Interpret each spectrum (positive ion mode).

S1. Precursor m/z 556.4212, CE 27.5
55.0550 23 C4H7+
57.0707 21 C4H9+
67.0549 31 C5H7+
69.0706 21 C5H9+
71.0497 5 C4H7O+
79.0548 25 C6H7+
81.0340 11 C5H5O+
81.0704 50 C6H9+
83.0497 9 C5H7O+
83.0859 14 C6H11+
85.1018 34 C6H13+
89.0603 9
91.0544 21 C7H7+
93.0704 29 C7H9+
95.0496 13 C6H7O+
95.0859 45 C7H11+
97.0650 8 C6H9O+
97.1015 10 C7H13+
105.0701 17 C8H9+
107.0496 10 C7H7O+
107.0856 19 C8H11+
109.1015 11 C8H13+
113.0962 28 C7H13O+
119.0857 13 C9H11+
121.1013 16 C9H13+
133.1011 15 C10H13+
135.1165 5 C10H15+
147.1166 9 C11H15+
149.0963 9 C10H13O+
151.1117 5 C10H15O+
163.1116 5 C11H15O+
165.1271 39 C11H17O+
251.2006 4 C16H27O2+
271.2256 9
277.2157 39 C18H29O2+
295.2262 100 C18H31O3+
-> Tentative composition C31H58NO7+. Confidence 0.77.

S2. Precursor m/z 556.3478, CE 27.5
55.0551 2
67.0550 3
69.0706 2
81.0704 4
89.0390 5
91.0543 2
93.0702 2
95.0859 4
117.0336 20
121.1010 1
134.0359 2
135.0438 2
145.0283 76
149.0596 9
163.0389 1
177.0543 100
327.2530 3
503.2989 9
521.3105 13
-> Losses from the precursor: H2O + NH3 to 521.3105. Fragments with one fitting formula: 89.0390 C7H5+.

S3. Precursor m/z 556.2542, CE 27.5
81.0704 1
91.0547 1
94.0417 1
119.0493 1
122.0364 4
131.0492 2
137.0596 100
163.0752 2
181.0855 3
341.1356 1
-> Ranked ion formulas (unconfirmed): C30H38NO9+ (score 0.84, explains 95%).

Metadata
Organism listed for the study: Cycas revoluta
Mass spectrometer: Q Exactive
Title: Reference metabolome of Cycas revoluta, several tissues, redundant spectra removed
